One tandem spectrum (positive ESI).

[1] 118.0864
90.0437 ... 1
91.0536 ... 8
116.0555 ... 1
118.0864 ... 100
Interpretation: Ion formula C5H12NO2+; adduct and structure open. It comes off at 0.9 min.

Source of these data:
Organism: Escherichia coli
Instrument: maXis 4G
Preparation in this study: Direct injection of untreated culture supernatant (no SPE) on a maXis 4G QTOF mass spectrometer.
Setting: American Gut bloom isolates
Material: culture supernatant
Method: direct injection, maXis 4G
Extract: untreated, no SPE
Project: AMG Bloom Attack untreated supernatant
